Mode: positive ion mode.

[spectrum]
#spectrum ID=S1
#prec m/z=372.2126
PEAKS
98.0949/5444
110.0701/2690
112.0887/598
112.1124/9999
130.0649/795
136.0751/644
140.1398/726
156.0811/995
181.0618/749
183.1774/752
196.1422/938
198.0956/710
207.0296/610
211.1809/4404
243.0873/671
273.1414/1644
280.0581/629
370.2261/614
Small ions: 156.0811 C11H10N+, 130.0649 C9H8N+, 112.1124 C7H14N+. RT 2.8 min.

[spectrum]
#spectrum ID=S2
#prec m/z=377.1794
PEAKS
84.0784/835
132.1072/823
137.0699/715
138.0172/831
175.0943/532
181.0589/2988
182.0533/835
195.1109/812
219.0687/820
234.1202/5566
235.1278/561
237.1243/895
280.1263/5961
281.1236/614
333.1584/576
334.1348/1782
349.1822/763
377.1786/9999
No confident match or formula. RT 0.9 min.

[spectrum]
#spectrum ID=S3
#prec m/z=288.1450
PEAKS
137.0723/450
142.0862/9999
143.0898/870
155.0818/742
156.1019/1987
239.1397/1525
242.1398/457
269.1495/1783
Tentative composition C13H22NO6+. A better scan would help confirm this. Estimated probability 0.65. RT 0.6 min.
Fragment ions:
142.0862 C7H12NO2+
156.1019 C8H14NO2+

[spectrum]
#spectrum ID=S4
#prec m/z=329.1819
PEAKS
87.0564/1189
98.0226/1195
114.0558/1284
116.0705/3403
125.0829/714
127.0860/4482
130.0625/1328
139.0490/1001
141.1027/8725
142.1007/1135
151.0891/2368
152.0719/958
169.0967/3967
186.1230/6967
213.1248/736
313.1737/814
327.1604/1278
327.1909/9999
Small ions: 141.1027 C7H13N2O+, 116.0705 C5H10NO2+. RT 1.1 min.

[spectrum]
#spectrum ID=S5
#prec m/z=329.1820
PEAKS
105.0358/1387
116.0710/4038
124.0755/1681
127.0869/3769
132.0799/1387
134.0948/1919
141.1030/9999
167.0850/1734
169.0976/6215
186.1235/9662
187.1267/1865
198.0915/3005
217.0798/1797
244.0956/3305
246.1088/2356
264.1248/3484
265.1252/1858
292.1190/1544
Tentative composition C14H25N4O5+. This spectrum alone may not be enough to confirm it. Estimated probability 0.55. RT 0.6 min.
Ranked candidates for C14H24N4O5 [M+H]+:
22% Val-Asn-Pro, CC(C)C(N)C(=O)NC(CC(N)=O)C(=O)N1CCCC1C(=O)O
78% none of these
Fragment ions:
116.0710 C5H10NO2+
124.0755 C7H10NO+
127.0869 C6H11N2O+
132.0799 C9H10N+
141.1030 C7H13N2O+
169.0976 C8H13N2O2+
186.1235 C8H16N3O2+
198.0915 C13H12NO+
246.1088 C9H16N3O5+ (C5H9N lost)

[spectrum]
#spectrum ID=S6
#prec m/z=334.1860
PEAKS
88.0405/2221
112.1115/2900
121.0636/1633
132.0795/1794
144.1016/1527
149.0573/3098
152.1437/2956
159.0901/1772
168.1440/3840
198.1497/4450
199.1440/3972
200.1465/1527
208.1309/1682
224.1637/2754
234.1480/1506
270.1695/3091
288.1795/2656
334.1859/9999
Ion formula C15H28NO7+; adduct and structure open. A better scan would help confirm this. RT 0.7 min.

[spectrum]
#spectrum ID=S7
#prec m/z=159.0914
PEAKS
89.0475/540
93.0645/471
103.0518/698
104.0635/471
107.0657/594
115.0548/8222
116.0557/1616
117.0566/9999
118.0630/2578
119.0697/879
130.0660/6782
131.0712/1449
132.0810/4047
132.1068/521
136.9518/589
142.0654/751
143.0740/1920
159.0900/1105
Ion C10H11N2+, likely [M+H]+ of C10H10N2; structure open. Likely class: Indoles and derivatives. A better scan would help confirm this. Estimated probability 0.88. RT 0.9 min.
Ranked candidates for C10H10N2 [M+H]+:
35% 1,2,3,4-tetrahydropyrrolo[2,3-b]indole, c1ccc2c3c([nH]c2c1)NCC3
13% 3-(aziridin-2-yl)-1H-indole, c1ccc2c(C3CN3)c[nH]c2c1
7% 2-(1H-indol-3-yl)ethanimine, N=CCc1c[nH]c2ccccc12
45% none of these
Fragment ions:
115.0548 C9H7+ (CH4N2 lost)
117.0566 C8H7N+•
132.0810 C9H10N+ (HCN lost)
142.0654 C10H8N+ (NH3 lost)
159.0900 C10H11N2+ precursor

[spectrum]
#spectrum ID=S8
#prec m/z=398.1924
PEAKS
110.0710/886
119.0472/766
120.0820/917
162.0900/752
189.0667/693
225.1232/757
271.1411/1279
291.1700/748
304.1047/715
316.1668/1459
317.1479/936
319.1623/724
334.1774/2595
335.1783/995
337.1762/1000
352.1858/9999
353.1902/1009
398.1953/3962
Precursor loses CH2O2 to 352.1858, CH2O2 + H2O to 334.1774. Small ions: 110.0710 C5H8N3+. RT 2.4 min.

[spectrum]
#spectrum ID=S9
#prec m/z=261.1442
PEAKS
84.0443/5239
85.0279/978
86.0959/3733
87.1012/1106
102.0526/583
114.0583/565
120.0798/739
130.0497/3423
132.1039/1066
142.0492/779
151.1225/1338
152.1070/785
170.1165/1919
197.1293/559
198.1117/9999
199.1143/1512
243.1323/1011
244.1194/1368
Likely gamma-Glutamylleucine, CC(C)CC(NC(=O)CCC(N)C(=O)O)C(=O)O or a close isomer (C11H20N2O5, [M+H]+). Estimated probability 0.86. RT 0.8 min.
Ranked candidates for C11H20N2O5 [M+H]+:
45% gamma-Glutamylleucine, CC(C)CC(NC(=O)CCC(N)C(=O)O)C(=O)O
5% gamma-Glu-Ile, CCC(C)C(NC(=O)CCC(N)C(=O)O)C(=O)O
4% CC(C)CC(NC(CCC(N)=O)C(=O)O)C(=O)O
3% Glu-Leu, CC(C)CC(NC(=O)C(N)CCC(=O)O)C(=O)O
43% none of these
Fragment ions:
84.0443 C4H6NO+
85.0279 C4H5O2+
86.0959 C5H12N+
120.0798 C8H10N+
130.0497 C5H8NO3+
142.0492 C6H8NO3+
151.1225 C9H15N2+
152.1070 C9H14NO+
170.1165 C9H16NO2+ (C2H5NO3 lost)
198.1117 C10H16NO3+ (CH5NO2 lost)

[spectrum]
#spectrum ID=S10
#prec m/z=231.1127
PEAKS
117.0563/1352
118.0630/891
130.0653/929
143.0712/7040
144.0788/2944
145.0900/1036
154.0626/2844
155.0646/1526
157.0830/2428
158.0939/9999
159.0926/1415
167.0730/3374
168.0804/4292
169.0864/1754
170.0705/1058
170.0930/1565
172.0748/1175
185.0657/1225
Ion formula C13H15N2O2+; adduct and structure open. A better scan would help confirm this. Much of the strong signal is not assigned to this ion. RT 2.2 min.

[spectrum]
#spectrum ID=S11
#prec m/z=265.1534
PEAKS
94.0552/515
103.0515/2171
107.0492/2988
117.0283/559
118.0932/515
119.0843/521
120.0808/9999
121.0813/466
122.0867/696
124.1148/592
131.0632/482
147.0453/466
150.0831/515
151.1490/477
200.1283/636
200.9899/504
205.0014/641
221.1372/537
Tentative composition C14H21N2O3+. Likely class: Carboxylic acids and derivatives. Estimated probability 0.54. RT 1.3 min.
Fragment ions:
107.0492 C7H7O+
117.0283 C3H5N2O3+
120.0808 C8H10N+
200.1283 C10H18NO3+ (C4H3N lost)

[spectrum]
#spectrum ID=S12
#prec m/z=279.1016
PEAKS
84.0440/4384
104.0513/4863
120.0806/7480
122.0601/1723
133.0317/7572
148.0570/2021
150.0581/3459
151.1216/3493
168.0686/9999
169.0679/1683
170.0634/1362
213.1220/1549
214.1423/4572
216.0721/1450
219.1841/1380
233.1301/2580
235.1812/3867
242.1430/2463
Tentatively gamma-Glutamylmethionine, CSCCC(NC(=O)CCC(N)C(=O)O)C(=O)O (C10H18N2O5S, [M+H]+). Likely class: Carboxylic acids and derivatives. Estimated probability 0.52. RT 0.4 min.
Ranked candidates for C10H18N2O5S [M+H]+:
52% gamma-Glutamylmethionine, CSCCC(NC(=O)CCC(N)C(=O)O)C(=O)O
48% none of these
Fragment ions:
84.0440 C4H6NO+
120.0806 C8H10N+
122.0601 C7H8NO+
133.0317 C5H9O2S+
150.0581 C5H12NO2S+
168.0686 C5H14NO3S+
169.0679 C9H13OS+
170.0634 C8H12NOS+

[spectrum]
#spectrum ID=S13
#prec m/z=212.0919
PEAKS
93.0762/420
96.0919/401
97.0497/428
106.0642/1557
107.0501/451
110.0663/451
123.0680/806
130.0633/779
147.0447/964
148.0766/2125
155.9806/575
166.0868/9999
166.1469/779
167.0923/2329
Ion C10H14NO4+, likely [M+H]+ of C10H13NO4; structure open. A better scan would help confirm this. Estimated probability 0.72. RT 1.0 min.
Ranked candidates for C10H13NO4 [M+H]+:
7% methyldopa, CC(N)(Cc1ccc(O)c(O)c1)C(=O)O
4% N-methyldopa, CNC(Cc1ccc(O)c(O)c1)C(=O)O
89% none of these
Fragment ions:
106.0642 C7H8N+
147.0447 C9H7O2+ (CH7NO2 lost)
166.0868 C9H12NO2+ (CH2O2 lost)

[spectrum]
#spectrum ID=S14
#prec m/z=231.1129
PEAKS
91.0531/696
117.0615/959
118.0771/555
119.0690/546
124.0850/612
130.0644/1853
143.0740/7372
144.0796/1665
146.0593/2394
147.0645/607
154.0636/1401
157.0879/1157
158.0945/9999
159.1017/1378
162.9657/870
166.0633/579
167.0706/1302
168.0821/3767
Ion formula C13H15N2O2+; adduct and structure open. A better scan would help confirm this. RT 1.6 min.

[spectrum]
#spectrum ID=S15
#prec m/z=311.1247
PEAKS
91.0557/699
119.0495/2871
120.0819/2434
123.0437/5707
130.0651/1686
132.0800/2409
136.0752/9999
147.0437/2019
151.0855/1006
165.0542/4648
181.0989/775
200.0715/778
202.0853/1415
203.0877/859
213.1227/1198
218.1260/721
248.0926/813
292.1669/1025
Likely Glutamyltyrosine, NC(CCC(=O)NC(Cc1ccc(O)cc1)C(=O)O)C(=O)O (C14H18N2O6, [M+H]+). Estimated probability 0.86. RT 0.5 min.
Ranked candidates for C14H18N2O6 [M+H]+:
86% Glutamyltyrosine, NC(CCC(=O)NC(Cc1ccc(O)cc1)C(=O)O)C(=O)O
14% none of these
Fragment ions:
119.0495 C8H7O+
123.0437 C7H7O2+
130.0651 C9H8N+
132.0800 C9H10N+
136.0752 C8H10NO+ tyrosine immonium
147.0437 C9H7O2+
151.0855 C8H11N2O+
165.0542 C9H9O3+ (piece *C(Cc1ccc(O)cc1)C(=O)O)
202.0853 C12H12NO2+
213.1227 C10H17N2O3+ (C4H2O3 lost)

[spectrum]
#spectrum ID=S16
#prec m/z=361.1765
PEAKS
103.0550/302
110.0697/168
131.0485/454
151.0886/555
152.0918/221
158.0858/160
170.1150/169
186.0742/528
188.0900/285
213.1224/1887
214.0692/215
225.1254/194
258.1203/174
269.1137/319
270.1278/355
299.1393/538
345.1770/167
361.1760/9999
No annotation. RT 2.3 min.

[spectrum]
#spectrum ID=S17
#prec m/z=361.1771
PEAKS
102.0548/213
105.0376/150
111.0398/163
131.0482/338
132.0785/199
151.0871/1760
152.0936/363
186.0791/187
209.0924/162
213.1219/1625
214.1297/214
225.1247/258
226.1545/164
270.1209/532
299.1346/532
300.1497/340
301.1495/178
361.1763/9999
Small ions: 102.0548 C4H8NO2+. RT 2.2 min.

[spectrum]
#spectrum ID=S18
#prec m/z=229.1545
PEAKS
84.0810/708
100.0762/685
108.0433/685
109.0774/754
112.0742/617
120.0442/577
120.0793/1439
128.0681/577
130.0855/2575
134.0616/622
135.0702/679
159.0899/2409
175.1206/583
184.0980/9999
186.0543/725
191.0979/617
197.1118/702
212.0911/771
Tentative composition C11H21N2O3+. RT 0.6 min.

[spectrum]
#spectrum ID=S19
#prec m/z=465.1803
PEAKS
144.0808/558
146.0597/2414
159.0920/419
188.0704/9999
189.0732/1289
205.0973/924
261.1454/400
Tentative composition C21H29N4O6S+. Estimated probability 0.61. RT 0.9 min.
Ranked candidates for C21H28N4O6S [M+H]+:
15% CSCCC(NC(=O)C(N)CCC(=O)O)C(=O)NC(Cc1c[nH]c2ccccc12)C(=O)O
10% CSCCC(N)C(=O)NC(CCC(=O)O)C(=O)NC(Cc1c[nH]c2ccccc12)C(=O)O
75% none of these
Fragment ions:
144.0808 C10H10N+
146.0597 C9H8NO+
159.0920 C10H11N2+
188.0704 C11H10NO2+
205.0973 C11H13N2O2+

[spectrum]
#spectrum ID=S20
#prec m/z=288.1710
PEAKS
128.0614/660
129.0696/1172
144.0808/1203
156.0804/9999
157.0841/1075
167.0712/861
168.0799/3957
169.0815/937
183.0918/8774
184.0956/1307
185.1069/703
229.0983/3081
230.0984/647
Tentative composition C16H22N3O2+. Estimated probability 0.62. RT 2.6 min.
Fragment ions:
129.0696 C10H9+
144.0808 C10H10N+
156.0804 C11H10N+
168.0799 C12H10N+
183.0918 C12H11N2+
185.1069 C12H13N2+

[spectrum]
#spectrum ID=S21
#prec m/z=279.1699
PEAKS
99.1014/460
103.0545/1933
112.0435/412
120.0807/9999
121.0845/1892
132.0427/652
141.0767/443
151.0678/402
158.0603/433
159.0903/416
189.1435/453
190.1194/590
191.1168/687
Ion C15H23N2O3+, likely [M+H]+ of C15H22N2O3; structure open. Likely class: Carboxylic acids and derivatives. Estimated probability 0.86. RT 2.7 min.
Ranked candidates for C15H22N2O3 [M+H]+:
15% H-Phe-Leu-OH, CC(C)CC(NC(=O)C(N)Cc1ccccc1)C(=O)O
85% none of these
Fragment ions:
103.0545 C8H7+
120.0807 C8H10N+
191.1168 C11H15N2O+ (C4H8O2 lost)

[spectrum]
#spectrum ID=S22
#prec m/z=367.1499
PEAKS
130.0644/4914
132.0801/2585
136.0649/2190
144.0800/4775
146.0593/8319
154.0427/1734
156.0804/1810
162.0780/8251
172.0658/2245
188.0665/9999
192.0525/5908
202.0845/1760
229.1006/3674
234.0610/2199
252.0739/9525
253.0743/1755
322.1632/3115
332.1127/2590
Ion formula C17H23N2O7+; adduct and structure open. Estimated probability 0.95. RT 0.8 min.
Fragment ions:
130.0644 C9H8N+
132.0801 C9H10N+
144.0800 C10H10N+
146.0593 C9H8NO+
156.0804 C11H10N+
162.0780 C9H10N2O+•
192.0525 C9H8N2O3+•
234.0610 C8H12NO7+
252.0739 C11H12N2O5+•
332.1127 C17H18NO6+ (H2O + NH3 lost)

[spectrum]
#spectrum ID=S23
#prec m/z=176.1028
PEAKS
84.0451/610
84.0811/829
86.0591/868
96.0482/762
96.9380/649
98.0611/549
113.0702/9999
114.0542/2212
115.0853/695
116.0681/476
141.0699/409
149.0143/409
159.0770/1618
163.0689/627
Likely Citrulline, NC(=O)NCCCC(N)C(=O)O (C6H13N3O3, [M+H]+). Likely class: Carboxylic acids and derivatives. A better scan would help confirm this. Estimated probability 0.75. RT 0.3 min.
Ranked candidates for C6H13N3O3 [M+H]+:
75% Citrulline, NC(=O)NCCCC(N)C(=O)O
25% none of these
Fragment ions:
84.0451 C4H6NO+ (C2H8N2O2 lost)
84.0811 C5H10N+ (CH4N2O3 lost)
86.0591 C4H8NO+ (C2H6N2O2 lost)
113.0702 C5H9N2O+ (CH5NO2 lost)
114.0542 C5H8NO2+ (CH6N2O lost)
159.0770 C6H11N2O3+ (NH3 lost)

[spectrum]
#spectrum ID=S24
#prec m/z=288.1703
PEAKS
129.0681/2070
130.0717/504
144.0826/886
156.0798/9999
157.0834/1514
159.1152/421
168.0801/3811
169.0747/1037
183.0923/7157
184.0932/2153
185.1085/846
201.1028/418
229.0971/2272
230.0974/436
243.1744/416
Ion C16H22N3O2+, likely [M+H]+ of C16H21N3O2; structure open. A better scan would help confirm this. Estimated probability 0.73. RT 2.6 min.
Fragment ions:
156.0798 C11H10N+
168.0801 C12H10N+
183.0923 C12H11N2+
201.1028 C12H13N2O+ (C4H9NO lost)
229.0971 C13H13N2O2+ (C3H9N lost)

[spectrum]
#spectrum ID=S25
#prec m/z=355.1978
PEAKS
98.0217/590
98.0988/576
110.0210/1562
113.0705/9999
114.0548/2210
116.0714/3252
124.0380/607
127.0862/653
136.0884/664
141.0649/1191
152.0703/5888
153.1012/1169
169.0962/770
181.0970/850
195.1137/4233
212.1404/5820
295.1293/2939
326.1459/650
Tentative composition C16H27N4O5+. Estimated probability 0.63. RT 1.4 min.
Fragment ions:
113.0705 C5H9N2O+
114.0548 C5H8NO2+
116.0714 C5H10NO2+
127.0862 C6H11N2O+
141.0649 C6H9N2O2+
152.0703 C8H10NO2+
153.1012 C8H13N2O+
169.0962 C8H13N2O2+
181.0970 C9H13N2O2+
295.1293 C14H19N2O5+ (C2H8N2 lost)

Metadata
Species: Mus musculus
Acquired on: impact
Study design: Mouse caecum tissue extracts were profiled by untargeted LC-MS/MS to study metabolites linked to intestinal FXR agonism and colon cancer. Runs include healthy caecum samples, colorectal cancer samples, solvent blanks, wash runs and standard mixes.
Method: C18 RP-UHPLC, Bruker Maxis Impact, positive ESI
Extract: methanol-water (1:1)
Material: caecum tissue
Health: healthy
Study: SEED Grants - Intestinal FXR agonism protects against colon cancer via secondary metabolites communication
